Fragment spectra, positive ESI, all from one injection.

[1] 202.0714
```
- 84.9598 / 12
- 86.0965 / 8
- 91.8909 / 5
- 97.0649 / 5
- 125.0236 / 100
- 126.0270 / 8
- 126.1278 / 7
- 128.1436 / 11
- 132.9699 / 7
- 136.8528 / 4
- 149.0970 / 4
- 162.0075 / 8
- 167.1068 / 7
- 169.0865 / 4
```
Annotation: Tentative composition C8H12NO5+. RT 145 s.
Structure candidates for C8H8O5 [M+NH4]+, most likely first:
5-acetoxymethyl-2-furancarboxylic acid, CC(=O)OCc1ccc(C(=O)O)o1: 0.16
not listed: 0.84
Peak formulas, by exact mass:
86.0965 C5H12N+
97.0649 C6H9O+
125.0236 C6H5O3+ loss of C2H7NO2

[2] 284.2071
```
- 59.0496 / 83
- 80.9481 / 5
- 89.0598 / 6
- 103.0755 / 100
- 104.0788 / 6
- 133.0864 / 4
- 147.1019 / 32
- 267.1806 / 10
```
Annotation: [M+NH4]+ of C12H26O6, probably 2,5,8,11,14,17-Hexaoxaoctadecane, COCCOCCOCCOCCOCCOC. Class: Organooxygen compounds. RT 154 s.
Structure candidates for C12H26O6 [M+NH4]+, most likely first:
2,5,8,11,14,17-Hexaoxaoctadecane, COCCOCCOCCOCCOCCOC: 0.86
not listed: 0.14
Peak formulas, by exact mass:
59.0496 C3H7O+
89.0598 C4H9O2+
103.0755 C5H11O2+
133.0864 C6H13O3+
147.1019 C7H15O3+
267.1806 C12H27O6+ loss of NH3

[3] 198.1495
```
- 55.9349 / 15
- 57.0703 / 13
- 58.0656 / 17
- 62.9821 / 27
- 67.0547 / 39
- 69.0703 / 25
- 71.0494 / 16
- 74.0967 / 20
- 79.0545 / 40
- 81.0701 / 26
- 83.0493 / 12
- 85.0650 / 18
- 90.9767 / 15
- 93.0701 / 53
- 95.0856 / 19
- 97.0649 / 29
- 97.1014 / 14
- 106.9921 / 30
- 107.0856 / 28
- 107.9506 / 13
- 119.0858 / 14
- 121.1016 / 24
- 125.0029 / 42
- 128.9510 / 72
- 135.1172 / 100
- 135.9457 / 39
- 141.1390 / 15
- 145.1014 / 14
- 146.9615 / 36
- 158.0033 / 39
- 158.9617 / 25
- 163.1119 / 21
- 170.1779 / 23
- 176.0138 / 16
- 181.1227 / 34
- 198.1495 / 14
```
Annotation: Tentative composition C11H20NO2+. RT 196 s.
Peak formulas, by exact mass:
57.0703 C4H9+
58.0656 C3H8N+
67.0547 C5H7+
69.0703 C5H9+
71.0494 C4H7O+
74.0967 C4H12N+
79.0545 C6H7+
81.0701 C6H9+
83.0493 C5H7O+
85.0650 C5H9O+
93.0701 C7H9+
95.0856 C7H11+
97.0649 C6H9O+
97.1014 C7H13+
107.0856 C8H11+ loss of C3H9NO2
119.0858 C9H11+ loss of C2H9NO2
121.1016 C9H13+ loss of C2H7NO2
135.1172 C10H15+ loss of CH5NO2
145.1014 C11H13+ loss of 2 H2O + NH3
163.1119 C11H15O+ loss of H2O + NH3
181.1227 C11H17O2+ loss of NH3
198.1495 C11H20NO2+ (precursor)

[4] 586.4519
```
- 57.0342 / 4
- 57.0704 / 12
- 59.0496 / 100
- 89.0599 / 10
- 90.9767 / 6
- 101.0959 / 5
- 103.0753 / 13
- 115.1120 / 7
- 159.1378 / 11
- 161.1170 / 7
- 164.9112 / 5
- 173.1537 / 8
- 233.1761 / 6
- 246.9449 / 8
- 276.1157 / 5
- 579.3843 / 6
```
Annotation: Ion C29H64NO10+, likely [M+NH4]+ of C29H60O10; structure open. Class: Organooxygen compounds. RT 313 s.
Peak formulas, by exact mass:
57.0342 C3H5O+
57.0704 C4H9+
59.0496 C3H7O+
89.0599 C4H9O2+
101.0959 C6H13O+
103.0753 C5H11O2+
115.1120 C7H15O+
159.1378 C9H19O2+
161.1170 C8H17O3+
173.1537 C10H21O2+
233.1761 C12H25O4+

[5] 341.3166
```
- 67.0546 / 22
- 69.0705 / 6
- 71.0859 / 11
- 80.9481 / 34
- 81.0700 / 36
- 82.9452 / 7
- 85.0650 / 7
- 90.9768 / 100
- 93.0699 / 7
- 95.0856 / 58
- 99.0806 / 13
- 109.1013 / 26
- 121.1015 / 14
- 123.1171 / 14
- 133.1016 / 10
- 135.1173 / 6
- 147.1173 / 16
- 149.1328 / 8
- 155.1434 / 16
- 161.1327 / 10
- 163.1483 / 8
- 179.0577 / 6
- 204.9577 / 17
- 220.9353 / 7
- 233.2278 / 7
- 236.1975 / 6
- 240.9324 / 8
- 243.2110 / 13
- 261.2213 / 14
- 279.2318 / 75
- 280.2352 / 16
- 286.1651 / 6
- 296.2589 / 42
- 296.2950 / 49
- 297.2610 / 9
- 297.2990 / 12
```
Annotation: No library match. No formula scored well. Losses from the precursor: CH3NO to 296.2950, C2H7N to 296.2589. Low-mass fragments fit 163.1483 C12H19+, 155.1434 C10H19O+, 149.1328 C11H17+, 135.1173 C10H15+, 133.1016 C10H13+, 123.1171 C9H15+, 121.1015 C9H13+, 109.1013 C8H13+, 99.0806 C6H11O+, 95.0856 C7H11+, 93.0699 C7H9+, 85.0650 C5H9O+, 81.0700 C6H9+, 71.0859 C5H11+, 69.0705 C5H9+, 67.0546 C5H7+. RT 315 s.

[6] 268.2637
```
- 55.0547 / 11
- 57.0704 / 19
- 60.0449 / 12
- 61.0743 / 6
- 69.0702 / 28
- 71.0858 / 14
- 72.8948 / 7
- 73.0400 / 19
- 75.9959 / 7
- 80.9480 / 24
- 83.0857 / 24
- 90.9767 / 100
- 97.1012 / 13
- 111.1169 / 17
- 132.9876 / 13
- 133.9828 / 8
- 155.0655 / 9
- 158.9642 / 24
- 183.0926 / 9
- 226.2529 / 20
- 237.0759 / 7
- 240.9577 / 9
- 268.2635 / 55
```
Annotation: Tentative composition C17H34NO+. RT 354 s.

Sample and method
Organism: Homo sapiens
Mass spectrometer: Q Exactive
Study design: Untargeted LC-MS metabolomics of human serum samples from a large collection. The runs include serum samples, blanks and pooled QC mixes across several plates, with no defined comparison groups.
Sample: material: serum
Study: U19 T1000 Serum Untargeted Metabolomics
Tags: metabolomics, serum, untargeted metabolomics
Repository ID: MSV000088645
